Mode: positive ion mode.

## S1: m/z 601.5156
601.518 | 100 <C39H69O4+ (precursor)>
95.085 | 73 <C7H11+>
109.101 | 49 <C8H13+>
121.101 | 41 <C9H13+>
135.117 | 39 <C10H15+>
123.117 | 29 <C9H15+>
263.237 | 29 <C18H31O+>
97.101 | 24 <C7H13+>
149.132 | 23 <C11H17+>
265.252 | 21 <C18H33O+>
93.069 | 19 <C7H9+>
107.085 | 18 <C8H11+>
137.132 | 15 <C10H17+>
163.148 | 13 <C12H19+>
247.242 | 12 <C18H31+>
111.117 | 11 <C8H15+>
133.101 | 11 <C10H13+>
147.117 | 10 <C11H15+>
545.492 | 10 <C36H65O3+>
161.132 | 10 <C12H17+>
151.148 | 10 <C11H19+>
245.226 | 10 <C18H29+>
175.148 | 9 <C13H19+>
119.085 | 7 <C9H11+>
165.163 | 7 <C12H21+>
527.482 | 6 <C36H63O2+>
153.127 | 6 <C10H17O+>
91.054 | 5 <C7H7+>
111.080 | 5 <C7H11O+>
105.070 | 5 <C8H9+>
264.240 | 5
177.164 | 4 <C13H21+>
139.112 | 4 <C9H15O+>
96.088 | 4
546.496 | 4
189.164 | 4 <C14H21+>
Which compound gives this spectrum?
Best ion formula, uncertain: C39H69O4+. RT = 27.5 min

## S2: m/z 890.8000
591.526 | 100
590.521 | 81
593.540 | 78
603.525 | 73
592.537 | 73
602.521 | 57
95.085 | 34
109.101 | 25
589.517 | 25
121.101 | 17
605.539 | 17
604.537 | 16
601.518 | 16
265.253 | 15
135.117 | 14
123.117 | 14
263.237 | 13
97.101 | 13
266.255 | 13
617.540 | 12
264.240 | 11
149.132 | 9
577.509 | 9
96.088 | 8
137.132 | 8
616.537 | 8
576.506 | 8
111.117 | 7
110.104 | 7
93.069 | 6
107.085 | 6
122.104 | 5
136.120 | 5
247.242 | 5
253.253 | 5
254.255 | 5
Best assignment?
Ion formula C56H106NO6+; adduct and structure open. The selected precursor is its M+2 isotope peak. RT = 27.8 min

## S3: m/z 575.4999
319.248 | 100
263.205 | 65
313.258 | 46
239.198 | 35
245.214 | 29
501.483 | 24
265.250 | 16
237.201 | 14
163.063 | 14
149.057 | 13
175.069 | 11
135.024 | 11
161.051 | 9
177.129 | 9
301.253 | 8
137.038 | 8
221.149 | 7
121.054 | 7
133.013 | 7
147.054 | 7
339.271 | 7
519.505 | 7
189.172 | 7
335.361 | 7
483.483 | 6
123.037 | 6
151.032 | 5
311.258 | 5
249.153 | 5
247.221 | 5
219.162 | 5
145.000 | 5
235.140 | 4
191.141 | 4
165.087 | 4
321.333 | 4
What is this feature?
Ion formula C37H67O4+; adduct and structure open. A better scan would help confirm this. Much of the strong signal is not assigned to this ion. RT = 27.5 min

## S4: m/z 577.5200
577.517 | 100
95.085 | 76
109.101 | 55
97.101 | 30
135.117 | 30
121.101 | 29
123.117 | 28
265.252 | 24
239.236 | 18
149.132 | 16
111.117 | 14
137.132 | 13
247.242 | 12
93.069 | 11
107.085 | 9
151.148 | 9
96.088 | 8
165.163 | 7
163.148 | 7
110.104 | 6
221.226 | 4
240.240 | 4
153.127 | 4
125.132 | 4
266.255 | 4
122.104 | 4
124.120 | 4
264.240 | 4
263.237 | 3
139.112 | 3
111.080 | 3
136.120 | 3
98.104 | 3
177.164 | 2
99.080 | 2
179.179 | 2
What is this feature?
Small ions: 165.163 C12H21+, 163.148 C12H19+, 153.127 C10H17O+, 151.148 C11H19+, 149.132 C11H17+, 137.132 C10H17+, 135.117 C10H15+, 125.132 C9H17+, 123.117 C9H15+, 121.101 C9H13+, 111.117 C8H15+, 109.101 C8H13+, 107.085 C8H11+, 97.101 C7H13+, 95.085 C7H11+, 93.069 C7H9+. RT = 27.5 min

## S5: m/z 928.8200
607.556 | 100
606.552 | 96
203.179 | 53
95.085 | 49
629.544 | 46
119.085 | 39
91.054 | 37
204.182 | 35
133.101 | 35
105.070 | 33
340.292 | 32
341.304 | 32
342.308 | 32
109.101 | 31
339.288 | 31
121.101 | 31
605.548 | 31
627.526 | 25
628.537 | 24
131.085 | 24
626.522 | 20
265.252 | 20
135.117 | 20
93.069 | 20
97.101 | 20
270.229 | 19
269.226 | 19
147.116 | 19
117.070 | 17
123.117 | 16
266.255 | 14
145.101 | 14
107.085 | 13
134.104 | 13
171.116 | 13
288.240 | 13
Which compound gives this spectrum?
Best ion formula, uncertain: C59H108NO6+. Likely class: Glycerolipids. The selected precursor is its M+2 isotope peak. RT = 27.9 min

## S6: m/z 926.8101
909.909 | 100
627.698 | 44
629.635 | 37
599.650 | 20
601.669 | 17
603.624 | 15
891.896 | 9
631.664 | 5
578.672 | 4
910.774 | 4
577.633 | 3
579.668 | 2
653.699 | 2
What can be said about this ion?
Best ion formula, uncertain: C59H108NO6+. A better scan would help confirm this. RT = 27.6 min

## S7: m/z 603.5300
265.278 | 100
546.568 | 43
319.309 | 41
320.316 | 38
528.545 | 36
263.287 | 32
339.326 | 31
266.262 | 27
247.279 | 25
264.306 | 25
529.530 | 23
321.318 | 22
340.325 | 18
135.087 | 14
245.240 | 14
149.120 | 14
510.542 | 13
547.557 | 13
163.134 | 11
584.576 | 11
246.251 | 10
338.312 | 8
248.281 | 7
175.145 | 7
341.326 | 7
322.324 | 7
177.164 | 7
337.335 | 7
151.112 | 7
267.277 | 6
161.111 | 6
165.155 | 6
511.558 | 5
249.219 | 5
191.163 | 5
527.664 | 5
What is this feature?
Ion formula C39H71O4+; adduct and structure open. A better scan would help confirm this. RT = 27.6 min

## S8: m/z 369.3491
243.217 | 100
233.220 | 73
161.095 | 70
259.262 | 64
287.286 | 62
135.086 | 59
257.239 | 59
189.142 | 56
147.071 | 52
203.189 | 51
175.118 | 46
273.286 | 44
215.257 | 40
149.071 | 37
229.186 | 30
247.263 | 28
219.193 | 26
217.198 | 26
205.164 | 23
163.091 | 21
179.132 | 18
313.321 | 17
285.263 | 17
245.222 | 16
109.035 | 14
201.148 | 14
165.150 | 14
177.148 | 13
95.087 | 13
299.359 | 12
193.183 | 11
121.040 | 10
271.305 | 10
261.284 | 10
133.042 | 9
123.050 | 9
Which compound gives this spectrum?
Best ion formula, uncertain: C27H45+. A better scan would help confirm this. Much of the strong signal is not assigned to this ion. RT = 28.0 min

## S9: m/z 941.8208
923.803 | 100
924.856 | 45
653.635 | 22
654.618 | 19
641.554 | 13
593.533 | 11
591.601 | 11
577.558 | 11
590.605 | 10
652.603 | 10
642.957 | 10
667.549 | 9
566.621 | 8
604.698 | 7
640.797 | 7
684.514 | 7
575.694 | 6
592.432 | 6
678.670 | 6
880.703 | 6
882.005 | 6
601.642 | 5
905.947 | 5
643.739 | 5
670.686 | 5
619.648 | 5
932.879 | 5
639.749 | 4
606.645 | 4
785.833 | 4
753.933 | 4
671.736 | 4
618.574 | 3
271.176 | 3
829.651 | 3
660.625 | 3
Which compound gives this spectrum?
Best ion formula, uncertain: C59H109N2O6+. Another ion of the same compound would help confirm this. RT = 27.6 min

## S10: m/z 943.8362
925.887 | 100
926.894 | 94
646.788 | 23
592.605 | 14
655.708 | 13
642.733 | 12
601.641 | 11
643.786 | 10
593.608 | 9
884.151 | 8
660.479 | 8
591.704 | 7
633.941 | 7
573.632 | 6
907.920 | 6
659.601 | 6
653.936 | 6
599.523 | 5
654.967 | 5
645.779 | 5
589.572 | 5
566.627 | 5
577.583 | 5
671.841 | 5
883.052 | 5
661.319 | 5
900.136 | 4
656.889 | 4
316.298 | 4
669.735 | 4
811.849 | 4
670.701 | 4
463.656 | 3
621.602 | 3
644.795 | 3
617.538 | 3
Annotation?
Best ion formula, uncertain: C59H111N2O6+. Another ion of the same compound would help confirm this. Much of the strong signal is not assigned to this ion. RT = 28.0 min

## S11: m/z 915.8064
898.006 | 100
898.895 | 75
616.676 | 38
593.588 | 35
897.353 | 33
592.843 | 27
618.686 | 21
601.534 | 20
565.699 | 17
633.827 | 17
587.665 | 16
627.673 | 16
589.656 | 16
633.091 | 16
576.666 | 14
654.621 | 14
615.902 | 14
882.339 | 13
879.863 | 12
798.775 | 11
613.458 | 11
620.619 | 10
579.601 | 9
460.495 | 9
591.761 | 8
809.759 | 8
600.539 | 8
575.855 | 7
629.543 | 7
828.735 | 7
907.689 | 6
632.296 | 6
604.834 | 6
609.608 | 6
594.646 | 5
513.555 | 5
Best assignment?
Best ion formula, uncertain: C57H107N2O6+. Another ion of the same compound would help confirm this. RT = 27.5 min

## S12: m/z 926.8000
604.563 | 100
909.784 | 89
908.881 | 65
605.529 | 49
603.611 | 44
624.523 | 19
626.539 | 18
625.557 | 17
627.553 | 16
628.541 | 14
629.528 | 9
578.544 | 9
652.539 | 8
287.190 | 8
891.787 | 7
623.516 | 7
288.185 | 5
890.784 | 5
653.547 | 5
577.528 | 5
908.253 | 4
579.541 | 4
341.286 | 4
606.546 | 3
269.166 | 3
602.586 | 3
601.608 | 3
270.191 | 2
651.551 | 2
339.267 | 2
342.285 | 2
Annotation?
Best ion formula, uncertain: C59H106NO6+. The selected precursor is its M+2 isotope peak. RT = 27.5 min

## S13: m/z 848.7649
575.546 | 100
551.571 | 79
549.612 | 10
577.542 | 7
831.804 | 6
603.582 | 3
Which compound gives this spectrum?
Ion formula C53H102NO6+; adduct and structure open. A better scan would help confirm this. RT = 27.6 min

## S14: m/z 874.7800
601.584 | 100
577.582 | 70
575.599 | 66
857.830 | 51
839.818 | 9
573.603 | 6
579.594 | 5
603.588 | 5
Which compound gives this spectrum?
Ion formula C55H104NO6+; adduct and structure open. A better scan would help confirm this. RT = 27.7 min

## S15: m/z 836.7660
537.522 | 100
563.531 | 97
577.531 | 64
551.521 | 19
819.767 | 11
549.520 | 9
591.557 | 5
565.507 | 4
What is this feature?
Best ion formula, uncertain: C52H102NO6+. A better scan would help confirm this. RT = 27.7 min

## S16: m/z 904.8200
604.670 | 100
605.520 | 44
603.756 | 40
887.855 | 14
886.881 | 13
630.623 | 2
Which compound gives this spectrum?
Best ion formula, uncertain: C57H108NO6+. The selected precursor is its M+2 isotope peak. RT = 27.9 min

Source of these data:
Species: Homo sapiens
Instrument: LTQ Velos ETD
Preparation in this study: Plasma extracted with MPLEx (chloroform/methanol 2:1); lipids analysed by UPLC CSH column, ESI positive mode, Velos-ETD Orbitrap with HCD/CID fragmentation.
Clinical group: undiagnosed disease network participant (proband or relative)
Method: LC-MS/MS lipidomics, positive mode
Material: blood plasma
Dataset: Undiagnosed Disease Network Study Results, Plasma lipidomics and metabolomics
